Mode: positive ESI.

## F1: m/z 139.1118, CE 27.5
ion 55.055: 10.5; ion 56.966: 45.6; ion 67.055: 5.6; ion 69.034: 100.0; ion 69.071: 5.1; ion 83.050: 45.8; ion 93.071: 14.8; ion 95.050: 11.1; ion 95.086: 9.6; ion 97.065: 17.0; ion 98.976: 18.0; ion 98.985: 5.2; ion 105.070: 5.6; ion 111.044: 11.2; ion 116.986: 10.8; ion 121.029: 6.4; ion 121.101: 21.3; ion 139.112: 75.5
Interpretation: [M+H]+ of C9H14O; best candidate, uncertain: Isophorone, CC1=CC(=O)CC(C)(C)C1. Class: Organooxygen compounds.
Peak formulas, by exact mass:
  m/z 55.055 C4H7+ loss of C5H8O
  m/z 67.055 C5H7+ loss of C4H8O
  m/z 69.034 C4H5O+ loss of C5H10
  m/z 69.071 C5H9+ loss of C4H6O
  m/z 83.050 C5H7O+ loss of C4H8
  m/z 93.071 C7H9+ loss of C2H6O
  m/z 95.050 C6H7O+ loss of C3H8
  m/z 95.086 C7H11+ loss of C2H4O
  m/z 97.065 C6H9O+ loss of C3H6
  m/z 105.070 C8H9+ loss of CH6O
  m/z 121.101 C9H13+ loss of H2O
  m/z 139.112 C9H15O+ precursor
Possible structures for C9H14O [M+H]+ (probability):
  Isophorone, CC1=CC(=O)CC(C)(C)C1, p=0.61
  4-ethyl-3,4-dimethylcyclopent-2-en-1-one, CCC1(C)CC(=O)C=C1C, p=0.08
  2-ethylidene-4,4-dimethylcyclopentan-1-one, CC=C1CC(C)(C)CC1=O, p=0.05
  5-ethyl-3-methylcyclohex-2-en-1-one, CCC1CC(=O)C=C(C)C1, p=0.04
  3,6-dimethylcyclohept-2-en-1-one, CC1=CC(=O)CC(C)CC1, p=0.04
  something else, p=0.18

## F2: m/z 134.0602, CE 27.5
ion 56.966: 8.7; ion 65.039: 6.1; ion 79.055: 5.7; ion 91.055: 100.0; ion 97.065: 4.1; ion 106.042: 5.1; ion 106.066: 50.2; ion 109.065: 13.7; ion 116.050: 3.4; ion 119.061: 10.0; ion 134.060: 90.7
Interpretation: C8H8NO+; most likely C8H7NO as [M+H]+. No structure assigned. Class: Benzene and substituted derivatives.
Peak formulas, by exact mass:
  m/z 65.039 C5H5+ loss of C3H3NO
  m/z 79.055 C6H7+ loss of C2HNO
  m/z 91.055 C7H7+ loss of HNCO
  m/z 106.066 C7H8N+ loss of CO
  m/z 134.060 C8H8NO+ precursor
Possible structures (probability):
  2-tolyl isocyanate, Cc1ccccc1N=C=O as [M+H]+, p=0.39
  N-Methylanthranilic Acid, CNc1ccccc1C(=O)O as [M+H-H2O]+, p=0.06
  4-tolyl isocyanate, Cc1ccc(N=C=O)cc1 as [M+H]+, p=0.04
  something else, p=0.51

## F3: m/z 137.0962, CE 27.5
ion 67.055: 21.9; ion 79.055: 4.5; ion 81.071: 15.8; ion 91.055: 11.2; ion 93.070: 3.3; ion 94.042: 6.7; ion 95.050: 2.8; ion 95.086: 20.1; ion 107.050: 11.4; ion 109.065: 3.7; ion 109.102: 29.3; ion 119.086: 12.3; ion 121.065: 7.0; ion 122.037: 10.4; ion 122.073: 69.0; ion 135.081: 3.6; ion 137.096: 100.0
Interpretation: C9H13O+; most likely C9H12O as [M+H]+. No structure assigned.
Peak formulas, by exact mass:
  m/z 67.055 C5H7+ loss of C4H6O
  m/z 79.055 C6H7+ loss of C3H6O
  m/z 81.071 C6H9+ loss of C3H4O
  m/z 91.055 C7H7+ loss of C2H6O
  m/z 93.070 C7H9+ loss of C2H4O
  m/z 95.050 C6H7O+ loss of C3H6
  m/z 95.086 C7H11+ loss of C2H2O
  m/z 107.050 C7H7O+ loss of C2H6
  m/z 109.065 C7H9O+ loss of C2H4
  m/z 109.102 C8H13+ loss of CO
  m/z 119.086 C9H11+ loss of H2O
  m/z 121.065 C8H9O+ loss of CH4
  m/z 122.073 C8H10O+•
  m/z 137.096 C9H13O+ precursor
Possible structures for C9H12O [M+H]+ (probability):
  2,4,4-trimethylcyclohexa-2,5-dien-1-one, CC1=CC(C)(C)C=CC1=O, p=0.22
  2,3,6-Trimethylphenol, Cc1ccc(C)c(O)c1C, p=0.15
  2,3,5-trimethylphenol, Cc1cc(C)c(C)c(O)c1, p=0.09
  2,3,4-trimethylcyclohexa-2,5-dien-1-one, CC1=C(C)C(C)C=CC1=O, p=0.06
  3,4,5-trimethylphenol, Cc1cc(O)cc(C)c1C, p=0.06
  something else, p=0.42

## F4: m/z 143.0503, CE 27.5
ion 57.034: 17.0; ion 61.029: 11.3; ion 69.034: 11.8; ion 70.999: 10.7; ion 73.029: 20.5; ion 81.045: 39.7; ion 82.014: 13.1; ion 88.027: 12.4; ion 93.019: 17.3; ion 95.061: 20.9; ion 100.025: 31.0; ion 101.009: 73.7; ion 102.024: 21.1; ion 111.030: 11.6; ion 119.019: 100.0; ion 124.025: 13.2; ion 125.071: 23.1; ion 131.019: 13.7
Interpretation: Low-mass fragments fit 95.061 C5H7N2+, 81.045 C4H5N2+.

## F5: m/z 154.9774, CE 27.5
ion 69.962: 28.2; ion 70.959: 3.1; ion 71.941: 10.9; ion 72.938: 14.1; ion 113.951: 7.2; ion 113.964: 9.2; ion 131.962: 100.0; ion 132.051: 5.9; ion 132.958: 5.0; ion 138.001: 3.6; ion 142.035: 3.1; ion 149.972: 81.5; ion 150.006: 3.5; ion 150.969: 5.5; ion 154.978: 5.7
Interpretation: Likely inorganic or metal-containing ion.

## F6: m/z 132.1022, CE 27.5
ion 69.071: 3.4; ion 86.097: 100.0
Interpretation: Tentatively Leucine, CC(C)CC(N)C(=O)O or a related isomer (C6H13NO2, [M+H]+). Class: Carboxylic acids and derivatives.
Peak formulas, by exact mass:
  m/z 86.097 C5H12N+ loss of CH2O2
Possible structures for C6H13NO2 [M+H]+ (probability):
  Leucine, CC(C)CC(N)C(=O)O, p=0.56
  Isoleucine, CCC(C)C(N)C(=O)O, p=0.08
  something else, p=0.36

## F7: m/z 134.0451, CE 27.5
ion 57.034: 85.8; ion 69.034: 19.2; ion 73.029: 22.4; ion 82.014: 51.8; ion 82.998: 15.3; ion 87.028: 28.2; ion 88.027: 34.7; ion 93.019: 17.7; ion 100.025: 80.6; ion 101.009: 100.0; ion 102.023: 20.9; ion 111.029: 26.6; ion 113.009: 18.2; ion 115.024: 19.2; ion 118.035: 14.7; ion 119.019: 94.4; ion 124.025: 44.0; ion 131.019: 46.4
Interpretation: Low-mass fragments fit 73.029 C3H5O2+, 69.034 C4H5O+.

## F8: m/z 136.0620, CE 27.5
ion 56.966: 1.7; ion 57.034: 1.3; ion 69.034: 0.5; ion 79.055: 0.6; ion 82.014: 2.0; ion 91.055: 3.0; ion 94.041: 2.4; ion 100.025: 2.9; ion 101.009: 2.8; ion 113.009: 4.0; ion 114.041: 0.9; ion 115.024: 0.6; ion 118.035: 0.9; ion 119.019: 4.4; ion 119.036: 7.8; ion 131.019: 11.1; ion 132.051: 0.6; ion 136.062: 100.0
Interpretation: Tentative composition C5H6N5+.

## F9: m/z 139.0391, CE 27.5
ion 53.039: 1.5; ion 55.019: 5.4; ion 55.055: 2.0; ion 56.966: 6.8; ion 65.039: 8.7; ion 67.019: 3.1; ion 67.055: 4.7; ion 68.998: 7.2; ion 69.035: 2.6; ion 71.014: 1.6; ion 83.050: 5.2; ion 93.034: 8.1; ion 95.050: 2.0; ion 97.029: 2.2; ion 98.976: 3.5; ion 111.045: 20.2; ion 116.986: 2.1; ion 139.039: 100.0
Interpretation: C7H7O3+; most likely C7H6O3 as [M+H]+. No structure assigned.
Peak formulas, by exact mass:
  m/z 53.039 C4H5+ loss of C3H2O3
  m/z 55.019 C3H3O+ loss of C4H4O2
  m/z 55.055 C4H7+ loss of C3O3
  m/z 65.039 C5H5+ loss of C2H2O3
  m/z 67.019 C4H3O+ loss of C3H4O2
  m/z 67.055 C5H7+ loss of C2O3
  m/z 68.998 C3HO2+ loss of C4H6O
  m/z 69.035 C4H5O+ loss of C3H2O2
  m/z 71.014 C3H3O2+ loss of C4H4O
  m/z 83.050 C5H7O+ loss of C2O2
  m/z 93.034 C6H5O+ loss of CH2O2
  m/z 95.050 C6H7O+ loss of CO2
  m/z 97.029 C5H5O2+ loss of C2H2O
  m/z 111.045 C6H7O2+ loss of CO
  m/z 139.039 C7H7O3+ precursor
Possible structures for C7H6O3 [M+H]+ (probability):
  3,6-dihydroxycyclohepta-2,4,6-trien-1-one, O=c1cc(O)ccc(O)c1, p=0.14
  6-methyl-4-oxopyran-2-carbaldehyde, Cc1cc(=O)cc(C=O)o1, p=0.10
  2-ethenyl-3-hydroxypyran-4-one, C=Cc1occc(=O)c1O, p=0.06
  3-ethenyl-4-hydroxypyran-2-one, C=Cc1c(O)ccoc1=O, p=0.04
  something else, p=0.66

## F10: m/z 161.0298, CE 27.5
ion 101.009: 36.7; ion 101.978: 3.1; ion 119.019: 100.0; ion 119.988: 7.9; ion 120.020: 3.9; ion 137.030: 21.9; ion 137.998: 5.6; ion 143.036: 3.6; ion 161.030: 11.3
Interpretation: Probably not a sample metabolite as such: magnesium adduct ion, MgC4H9O5+.

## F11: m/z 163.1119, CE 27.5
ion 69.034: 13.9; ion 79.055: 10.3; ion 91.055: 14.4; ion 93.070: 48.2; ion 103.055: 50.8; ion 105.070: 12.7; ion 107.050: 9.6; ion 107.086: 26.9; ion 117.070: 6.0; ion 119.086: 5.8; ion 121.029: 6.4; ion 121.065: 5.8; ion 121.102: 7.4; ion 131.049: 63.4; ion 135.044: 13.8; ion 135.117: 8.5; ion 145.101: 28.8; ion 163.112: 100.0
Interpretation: Ion formula C11H15O+; adduct and structure open.
Peak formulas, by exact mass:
  m/z 69.034 C4H5O+ loss of C7H10
  m/z 79.055 C6H7+ loss of C5H8O
  m/z 91.055 C7H7+ loss of C4H8O
  m/z 93.070 C7H9+ loss of C4H6O
  m/z 103.055 C8H7+ loss of C3H8O
  m/z 105.070 C8H9+ loss of C3H6O
  m/z 107.050 C7H7O+ loss of C4H8
  m/z 107.086 C8H11+ loss of C3H4O
  m/z 117.070 C9H9+ loss of C2H6O
  m/z 119.086 C9H11+ loss of C2H4O
  m/z 121.065 C8H9O+ loss of C3H6
  m/z 121.102 C9H13+ loss of C2H2O
  m/z 135.117 C10H15+ loss of CO
  m/z 145.101 C11H13+ loss of H2O
  m/z 163.112 C11H15O+ precursor
Possible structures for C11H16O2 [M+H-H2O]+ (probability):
  Dihydroactinidiolide, CC1(C)CCCC2(C)OC(=O)C=C12, p=0.04
  3-hydroxy-3,7-dimethyl-2,3a,4,7a-tetrahydro-1H-inden-5-one, CC1=CC(=O)CC2C1CCC2(C)O, p=0.04
  CCC(O)C=CC=CC=CC(C)=O (in silico), p=0.03
  something else, p=0.89

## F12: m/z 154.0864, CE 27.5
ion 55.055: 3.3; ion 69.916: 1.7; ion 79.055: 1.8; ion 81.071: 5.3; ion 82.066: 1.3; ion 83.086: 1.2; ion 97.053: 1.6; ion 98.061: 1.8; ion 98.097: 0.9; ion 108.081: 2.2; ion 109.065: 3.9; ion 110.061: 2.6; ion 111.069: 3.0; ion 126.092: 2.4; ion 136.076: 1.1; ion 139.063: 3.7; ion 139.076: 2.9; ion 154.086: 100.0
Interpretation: C8H12NO2+; most likely C8H11NO2 as [M+H]+. No structure assigned.
Peak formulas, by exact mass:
  m/z 55.055 C4H7+ loss of C4H5NO2
  m/z 79.055 C6H7+ loss of C2H5NO2
  m/z 81.071 C6H9+ loss of C2H3NO2
  m/z 82.066 C5H8N+ loss of C3H4O2
  m/z 83.086 C6H11+ loss of C2HNO2
  m/z 98.061 C5H8NO+ loss of C3H4O
  m/z 98.097 C6H12N+ loss of C2O2
  m/z 108.081 C7H10N+ loss of CH2O2
  m/z 109.065 C7H9O+ loss of CH3NO
  m/z 110.061 C6H8NO+ loss of C2H4O
  m/z 126.092 C7H12NO+ loss of CO
  m/z 136.076 C8H10NO+ loss of H2O
  m/z 139.063 C7H9NO2+•
  m/z 154.086 C8H12NO2+ precursor

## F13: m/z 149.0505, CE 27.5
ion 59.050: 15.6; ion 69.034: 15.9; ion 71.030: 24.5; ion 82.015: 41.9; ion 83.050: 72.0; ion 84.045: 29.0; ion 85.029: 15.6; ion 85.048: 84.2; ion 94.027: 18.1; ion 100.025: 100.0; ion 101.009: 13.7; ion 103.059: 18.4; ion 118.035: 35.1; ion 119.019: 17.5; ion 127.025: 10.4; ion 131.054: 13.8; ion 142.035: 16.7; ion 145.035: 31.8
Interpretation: Unassigned.

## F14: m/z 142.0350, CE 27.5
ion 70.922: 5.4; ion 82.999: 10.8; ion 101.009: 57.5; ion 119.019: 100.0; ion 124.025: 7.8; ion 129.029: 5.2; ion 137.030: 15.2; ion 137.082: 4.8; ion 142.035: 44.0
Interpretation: Probably not a sample metabolite as such: magnesium adduct ion, MgC4H8NO3+.

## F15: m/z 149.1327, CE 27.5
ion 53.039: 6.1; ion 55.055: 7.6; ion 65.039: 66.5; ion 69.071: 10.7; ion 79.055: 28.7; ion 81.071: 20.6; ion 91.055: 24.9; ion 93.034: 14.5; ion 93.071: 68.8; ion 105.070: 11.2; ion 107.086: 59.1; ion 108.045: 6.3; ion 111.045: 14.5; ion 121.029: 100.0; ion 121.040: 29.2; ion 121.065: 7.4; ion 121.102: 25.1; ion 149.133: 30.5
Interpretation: Ion formula C11H17+; adduct and structure open.
Peak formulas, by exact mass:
  m/z 53.039 C4H5+ loss of C7H12
  m/z 55.055 C4H7+ loss of C7H10
  m/z 65.039 C5H5+ loss of C6H12
  m/z 69.071 C5H9+ loss of C6H8
  m/z 79.055 C6H7+ loss of C5H10
  m/z 81.071 C6H9+ loss of C5H8
  m/z 91.055 C7H7+ loss of C4H10
  m/z 93.071 C7H9+ loss of C4H8
  m/z 105.070 C8H9+ loss of C3H8
  m/z 107.086 C8H11+ loss of C3H6
  m/z 121.102 C9H13+ loss of C2H4
  m/z 149.133 C11H17+ precursor

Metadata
Species named by the depositors: Camellia sinensis
MS platform: Q Exactive
Dataset: Reference metabolome of Camellia sinensis, several tissues, redundant spectra removed
